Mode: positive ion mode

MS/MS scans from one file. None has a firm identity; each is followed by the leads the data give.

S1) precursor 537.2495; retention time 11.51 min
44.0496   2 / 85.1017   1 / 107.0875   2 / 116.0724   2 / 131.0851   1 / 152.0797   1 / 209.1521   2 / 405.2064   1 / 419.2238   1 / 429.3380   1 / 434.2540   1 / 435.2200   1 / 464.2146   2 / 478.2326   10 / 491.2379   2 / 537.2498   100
Neutral losses: C5H8O4 to 405.2064. Low-mass fragments fit 131.0851 C10H11+, 44.0496 C2H6N+.

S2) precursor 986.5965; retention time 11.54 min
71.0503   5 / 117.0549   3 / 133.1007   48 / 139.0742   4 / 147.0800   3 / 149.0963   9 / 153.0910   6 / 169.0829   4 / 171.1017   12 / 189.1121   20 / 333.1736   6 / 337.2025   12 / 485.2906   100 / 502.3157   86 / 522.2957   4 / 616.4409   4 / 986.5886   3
Tentatively CCCc1ccc(C2OC(C(O)CO)C3OC(c4ccc(CCC)cc4)OC(CCC)C3O2)cc1 (C29H40O6, [2M+NH4]+). Another ion of the same compound would help confirm this.
Fragment ions: 133.1007 C10H13+ | 149.0963 C10H13O+ | 153.0910 C9H13O2+ | 171.1017 C9H15O3+ | 189.1121 C9H17O4+ | 485.2906 C29H41O6+ | 502.3157 C29H44NO6+ | 986.5886 C58H84NO12+ precursor

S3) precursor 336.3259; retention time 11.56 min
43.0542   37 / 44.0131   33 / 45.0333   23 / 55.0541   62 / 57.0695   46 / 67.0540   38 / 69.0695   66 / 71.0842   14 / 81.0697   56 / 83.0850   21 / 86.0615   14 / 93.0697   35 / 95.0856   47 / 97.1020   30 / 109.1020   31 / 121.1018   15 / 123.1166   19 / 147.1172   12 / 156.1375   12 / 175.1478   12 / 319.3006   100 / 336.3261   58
Ion formula C22H42NO+; adduct and structure open.
Fragment ions: 43.0542 C3H7+ | 44.0131 CH2NO+ | 45.0333 C2H5O+ | 55.0541 C4H7+ | 57.0695 C4H9+ | 67.0540 C5H7+ | 69.0695 C5H9+ | 81.0697 C6H9+ | 83.0850 C6H11+ | 93.0697 C7H9+ | 95.0856 C7H11+ | 97.1020 C7H13+ | 109.1020 C8H13+ | 121.1018 C9H13+ | 123.1166 C9H15+ | 147.1172 C11H15+ | 156.1375 C9H18NO+ | 175.1478 C13H19+ | 336.3261 C22H42NO+ precursor

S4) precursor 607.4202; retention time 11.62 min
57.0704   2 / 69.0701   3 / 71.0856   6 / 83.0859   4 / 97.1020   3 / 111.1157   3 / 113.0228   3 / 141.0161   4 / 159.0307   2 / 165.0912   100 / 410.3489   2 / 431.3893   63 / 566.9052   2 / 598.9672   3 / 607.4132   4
Ion C35H59O8+, likely [M+H]+ of C35H58O8; structure open.
Possible structures for C35H58O8 [M+H]+ (probability): Cc1c(C)c2c(c(C)c1OC1OC(C(=O)O)C(O)C(O)C1O)CCC(C)(CCCC(C)CCCC(C)CCCC(C)C)O2 (in silico) (0.17) | not listed (0.83)
Fragment ions: 71.0856 C5H11+ | 165.0912 C10H13O2+ | 431.3893 C29H51O2+ | 607.4132 C35H59O8+ precursor

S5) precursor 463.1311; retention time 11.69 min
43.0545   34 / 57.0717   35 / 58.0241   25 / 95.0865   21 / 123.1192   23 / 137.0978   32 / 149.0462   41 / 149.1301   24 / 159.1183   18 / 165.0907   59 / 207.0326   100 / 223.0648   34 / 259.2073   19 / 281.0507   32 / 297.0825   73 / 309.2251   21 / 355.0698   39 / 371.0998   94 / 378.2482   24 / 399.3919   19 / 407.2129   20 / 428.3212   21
Low-mass fragments fit 149.0462 C6H5N4O+, 43.0545 C3H7+.

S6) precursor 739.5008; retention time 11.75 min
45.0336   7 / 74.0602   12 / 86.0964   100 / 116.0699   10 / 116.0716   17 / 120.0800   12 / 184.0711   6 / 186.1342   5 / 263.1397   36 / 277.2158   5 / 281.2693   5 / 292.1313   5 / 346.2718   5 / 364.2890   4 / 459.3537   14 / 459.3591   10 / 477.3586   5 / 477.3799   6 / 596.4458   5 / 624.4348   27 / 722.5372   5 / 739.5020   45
Low-mass fragments fit 86.0964 C5H12N+, 74.0602 C3H8NO+, 45.0336 C2H5O+.

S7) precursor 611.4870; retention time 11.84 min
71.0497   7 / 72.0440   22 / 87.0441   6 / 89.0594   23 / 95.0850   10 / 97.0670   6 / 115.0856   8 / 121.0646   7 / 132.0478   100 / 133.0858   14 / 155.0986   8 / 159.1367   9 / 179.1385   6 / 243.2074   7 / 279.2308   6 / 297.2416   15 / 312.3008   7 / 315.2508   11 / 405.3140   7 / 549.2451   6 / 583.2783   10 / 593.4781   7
Low-mass fragments fit 133.0858 C6H13O3+, 121.0646 C8H9O+, 89.0594 C4H9O2+, 87.0441 C4H7O2+, 72.0440 C3H6NO+. Often a marker: 89.0594 (polyethylene glycol unit); isomers are possible.

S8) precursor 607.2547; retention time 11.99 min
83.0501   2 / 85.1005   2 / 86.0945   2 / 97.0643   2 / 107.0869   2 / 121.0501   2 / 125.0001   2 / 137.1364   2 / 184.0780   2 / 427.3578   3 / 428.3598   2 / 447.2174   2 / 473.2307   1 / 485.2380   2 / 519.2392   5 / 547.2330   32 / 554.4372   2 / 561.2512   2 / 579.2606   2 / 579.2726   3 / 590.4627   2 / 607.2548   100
Best ion formula, uncertain: C35H35N4O6+. This spectrum alone may not be enough to confirm it.
Fragment ions: 83.0501 C5H7O+ | 85.1005 C6H13+ | 97.0643 C6H9O+ | 519.2392 C32H31N4O3+ (C3H4O3 lost) | 547.2330 C33H31N4O4+ (C2H4O2 lost) | 561.2512 C34H33N4O4+ (CH2O2 lost) | 579.2606 C34H35N4O5+ (CO lost) | 607.2548 C35H35N4O6+ precursor

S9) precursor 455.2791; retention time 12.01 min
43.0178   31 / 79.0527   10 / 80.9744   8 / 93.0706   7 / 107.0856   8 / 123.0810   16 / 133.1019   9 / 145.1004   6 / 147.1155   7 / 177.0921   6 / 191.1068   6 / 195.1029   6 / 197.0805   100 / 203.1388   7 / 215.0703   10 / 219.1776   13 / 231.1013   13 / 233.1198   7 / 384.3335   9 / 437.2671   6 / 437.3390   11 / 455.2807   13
Best ion formula, uncertain: C28H39O5+.
Fragment ions: 43.0178 C2H3O+ | 93.0706 C7H9+ | 107.0856 C8H11+ | 123.0810 C8H11O+ | 133.1019 C10H13+ | 145.1004 C11H13+ | 191.1068 C12H15O2+ | 197.0805 C10H13O4+ | 215.0703 C13H11O3+ | 231.1013 C14H15O3+ | 455.2807 C28H39O5+ precursor

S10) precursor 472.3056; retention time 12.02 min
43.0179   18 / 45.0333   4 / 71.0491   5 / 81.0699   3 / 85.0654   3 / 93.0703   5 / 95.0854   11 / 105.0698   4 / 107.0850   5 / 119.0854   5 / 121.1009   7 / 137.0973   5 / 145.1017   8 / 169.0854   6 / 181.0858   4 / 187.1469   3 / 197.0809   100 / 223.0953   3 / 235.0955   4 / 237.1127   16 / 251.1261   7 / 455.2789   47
Best ion formula, uncertain: C28H42NO5+.
Fragment ions: 43.0179 C2H3O+ | 71.0491 C4H7O+ | 93.0703 C7H9+ | 95.0854 C7H11+ | 107.0850 C8H11+ | 119.0854 C9H11+ | 121.1009 C9H13+ | 145.1017 C11H13+ | 169.0854 C9H13O3+ | 181.0858 C10H13O3+ | 197.0809 C10H13O4+ | 237.1127 C13H17O4+ | 455.2789 C28H39O5+ (NH3 lost)

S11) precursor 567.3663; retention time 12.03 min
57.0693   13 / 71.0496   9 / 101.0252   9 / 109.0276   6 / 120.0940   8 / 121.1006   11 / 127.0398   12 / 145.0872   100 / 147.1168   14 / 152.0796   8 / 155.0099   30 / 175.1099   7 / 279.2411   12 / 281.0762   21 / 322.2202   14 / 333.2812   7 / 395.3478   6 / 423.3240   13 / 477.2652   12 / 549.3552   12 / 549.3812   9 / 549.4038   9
Best ion formula, uncertain: C28H56O9P+.

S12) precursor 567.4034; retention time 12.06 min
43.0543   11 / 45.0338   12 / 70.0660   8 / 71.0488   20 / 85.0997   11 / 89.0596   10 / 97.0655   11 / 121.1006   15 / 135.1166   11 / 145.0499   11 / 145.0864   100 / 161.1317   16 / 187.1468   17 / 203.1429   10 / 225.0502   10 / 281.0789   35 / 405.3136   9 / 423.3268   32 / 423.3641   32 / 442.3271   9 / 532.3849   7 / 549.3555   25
Low-mass fragments fit 145.0864 C7H13O3+, 145.0499 C6H9O4+, 135.1166 C10H15+, 89.0596 C4H9O2+, 71.0488 C4H7O+, 45.0338 C2H5O+, 43.0543 C3H7+.

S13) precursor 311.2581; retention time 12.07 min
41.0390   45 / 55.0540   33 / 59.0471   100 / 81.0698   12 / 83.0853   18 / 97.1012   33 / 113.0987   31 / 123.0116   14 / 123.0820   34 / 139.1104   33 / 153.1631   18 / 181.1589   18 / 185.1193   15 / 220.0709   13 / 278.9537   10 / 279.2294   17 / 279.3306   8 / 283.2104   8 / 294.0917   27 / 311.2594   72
Low-mass fragments fit 97.1012 C7H13+, 83.0853 C6H11+, 81.0698 C6H9+, 55.0540 C4H7+, 41.0390 C3H5+.

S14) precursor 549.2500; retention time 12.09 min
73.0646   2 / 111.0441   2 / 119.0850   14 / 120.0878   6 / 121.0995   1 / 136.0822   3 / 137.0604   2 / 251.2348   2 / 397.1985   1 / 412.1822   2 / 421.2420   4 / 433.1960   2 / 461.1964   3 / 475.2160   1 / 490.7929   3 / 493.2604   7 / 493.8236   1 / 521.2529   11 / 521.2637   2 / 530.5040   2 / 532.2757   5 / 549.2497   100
Low-mass fragments fit 119.0850 C9H11+, 111.0441 C6H7O2+, 73.0646 C4H9O+.

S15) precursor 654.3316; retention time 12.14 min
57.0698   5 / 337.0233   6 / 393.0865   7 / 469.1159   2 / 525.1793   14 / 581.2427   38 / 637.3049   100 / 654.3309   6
Tentatively CC(C)(C)c1ccc(OP2(=O)OCC3(CO2)COP(=O)(Oc2ccc(C(C)(C)C)cc2C(C)(C)C)OC3)c(C(C)(C)C)c1 (C33H50O8P2, [M+NH4]+).
Possible structures for C33H50O8P2 [M+NH4]+ (probability): CC(C)(C)c1ccc(OP2(=O)OCC3(CO2)COP(=O)(Oc2ccc(C(C)(C)C)cc2C(C)(C)C)OC3)c(C(C)(C)C)c1 (0.63) | not listed (0.37)
Fragment ions: 57.0698 C4H9+ | 337.0233 C11H15O8P2+ | 393.0865 C15H23O8P2+ | 525.1793 C25H35O8P2+ | 581.2427 C29H43O8P2+ (C4H11N lost) | 637.3049 C33H51O8P2+ (NH3 lost) | 654.3309 C33H54NO8P2+ precursor

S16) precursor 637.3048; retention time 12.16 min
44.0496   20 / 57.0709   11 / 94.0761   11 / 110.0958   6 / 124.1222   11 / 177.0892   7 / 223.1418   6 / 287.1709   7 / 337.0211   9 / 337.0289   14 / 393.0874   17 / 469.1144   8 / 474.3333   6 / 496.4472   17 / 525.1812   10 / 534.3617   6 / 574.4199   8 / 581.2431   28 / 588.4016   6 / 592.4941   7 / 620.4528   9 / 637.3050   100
Best ion formula, uncertain: C33H51O8P2+. Another ion of the same compound would help confirm this.

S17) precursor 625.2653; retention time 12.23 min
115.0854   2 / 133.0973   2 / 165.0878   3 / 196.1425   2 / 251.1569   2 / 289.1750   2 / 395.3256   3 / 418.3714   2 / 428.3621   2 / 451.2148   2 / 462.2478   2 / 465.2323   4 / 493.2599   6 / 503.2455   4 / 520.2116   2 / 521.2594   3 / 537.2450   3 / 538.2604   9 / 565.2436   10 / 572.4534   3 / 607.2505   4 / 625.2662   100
Best ion formula, uncertain: C35H37N4O7+.

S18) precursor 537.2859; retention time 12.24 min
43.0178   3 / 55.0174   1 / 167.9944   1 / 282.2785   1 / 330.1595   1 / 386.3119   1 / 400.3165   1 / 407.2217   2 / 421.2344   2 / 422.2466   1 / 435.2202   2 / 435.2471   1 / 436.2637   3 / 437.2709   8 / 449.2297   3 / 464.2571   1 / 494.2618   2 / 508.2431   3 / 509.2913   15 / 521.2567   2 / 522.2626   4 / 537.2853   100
Best ion formula, uncertain: C33H37N4O3+.
Possible structures for C33H36N4O3 [M+H]+ (probability): C=Cc1c(C)c2[nH]c1=CC1=NC(=Cc3[nH]c4c(c3C)C(=O)OC(=O)C4C3N=C(C=2)C(C)C3CCC)C(CC)=C1C (0.13) | C=Cc1c(C)c2cc3nc(c(C)c4nc(cc5[nH]c(cc1[nH]2)c(C)c5CC)C(C)=C4)C(CCC(=O)OC=O)C3C (0.10) | C=Cc1c2[nH]c(c1C)C=C1NC(=C3CC(=O)OC(=O)c4c3[nH]c(c4C)C=c3[nH]c(c(C)c3CC)=C2)C(CC)C1C (0.04) | not listed (0.73)
Fragment ions: 43.0178 C2H3O+ | 55.0174 C3H3O+ | 330.1595 C21H20N3O+ | 435.2202 C30H29NO2+• | 436.2637 C31H34NO+ | 509.2913 C32H37N4O2+ (CO lost) | 522.2626 C32H34N4O3+• | 537.2853 C33H37N4O3+ precursor

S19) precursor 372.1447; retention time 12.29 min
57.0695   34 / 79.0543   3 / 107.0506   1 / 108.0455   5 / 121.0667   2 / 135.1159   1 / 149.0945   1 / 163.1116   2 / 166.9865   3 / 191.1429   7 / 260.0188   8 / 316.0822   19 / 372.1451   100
Neutral losses: C4H8 to 316.0822. Formula candidates: C20H22NO6+, score 0.74. If right, neutral C20H21NO6, [M+H]+. If C20H22NO6+: peaks explained: 316.0822 C16H14NO6+, 163.1116 C11H15O+, 79.0543 C6H7+, 57.0695 C4H9+.

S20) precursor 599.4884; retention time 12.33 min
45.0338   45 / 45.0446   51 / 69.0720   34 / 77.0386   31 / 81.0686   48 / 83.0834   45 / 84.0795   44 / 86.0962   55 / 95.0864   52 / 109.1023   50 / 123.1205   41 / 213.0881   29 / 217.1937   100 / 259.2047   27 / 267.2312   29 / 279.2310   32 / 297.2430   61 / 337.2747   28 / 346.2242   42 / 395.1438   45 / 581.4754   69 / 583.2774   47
Low-mass fragments fit 86.0962 C5H12N+, 77.0386 C6H5+, 45.0338 C2H5O+. Often a marker: 86.0962 (leucine or isoleucine immonium); isomers are possible.

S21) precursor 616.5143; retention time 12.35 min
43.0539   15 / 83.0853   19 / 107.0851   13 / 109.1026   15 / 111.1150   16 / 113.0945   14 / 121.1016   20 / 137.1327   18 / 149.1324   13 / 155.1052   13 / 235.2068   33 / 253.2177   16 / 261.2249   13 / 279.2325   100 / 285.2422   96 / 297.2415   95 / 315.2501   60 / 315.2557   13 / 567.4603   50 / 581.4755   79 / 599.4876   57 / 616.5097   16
Best ion formula, uncertain: C35H70NO7+.
Fragment ions: 43.0539 C3H7+ | 83.0853 C6H11+ | 107.0851 C8H11+ | 121.1016 C9H13+ | 137.1327 C10H17+ | 149.1324 C11H17+ | 279.2325 C18H31O2+ | 285.2422 C17H33O3+ | 297.2415 C18H33O3+ | 315.2557 C21H33NO+• | 567.4603 C34H63O6+ (CH7NO lost) | 599.4876 C35H67O7+ (NH3 lost) | 616.5097 C35H70NO7+ precursor

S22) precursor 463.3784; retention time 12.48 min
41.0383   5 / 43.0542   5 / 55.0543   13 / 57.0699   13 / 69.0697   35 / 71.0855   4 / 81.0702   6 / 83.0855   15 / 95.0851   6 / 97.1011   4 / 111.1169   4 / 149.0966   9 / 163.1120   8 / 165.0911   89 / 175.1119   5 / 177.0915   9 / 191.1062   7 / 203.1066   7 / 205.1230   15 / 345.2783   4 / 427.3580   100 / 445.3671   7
Tentatively Cc1c(C)c2c(c(C)c1O)CCC(C)(CCCC(C)CCCC(C)(O)CCCC(C)(C)O)O2 or a related isomer (C29H50O4, [M+H]+). Class: Prenol lipids.
Possible structures for C29H50O4 [M+H]+ (probability): Cc1c(C)c2c(c(C)c1O)CCC(C)(CCCC(C)CCCC(C)(O)CCCC(C)(C)O)O2 (0.15) | Cc1c(C)c2c(c(C)c1O)CCC(C)(CCCC(C)CC(O)CC(C)CCCC(C)(C)O)O2 (0.05) | not listed (0.80)
Fragment ions: 41.0383 C3H5+ | 43.0542 C3H7+ | 55.0543 C4H7+ | 57.0699 C4H9+ | 69.0697 C5H9+ | 71.0855 C5H11+ | 81.0702 C6H9+ | 83.0855 C6H11+ | 95.0851 C7H11+ | 97.1011 C7H13+ | 149.0966 C10H13O+ | 163.1120 C11H15O+ | 165.0911 C10H13O2+ | 175.1119 C12H15O+ | 177.0915 C11H13O2+ | 191.1062 C12H15O2+ | 203.1066 C13H15O2+ | 205.1230 C13H17O2+ | 345.2783 C23H37O2+ | 427.3580 C29H47O2+ (2 H2O lost) | 445.3671 C29H49O3+ (H2O lost)
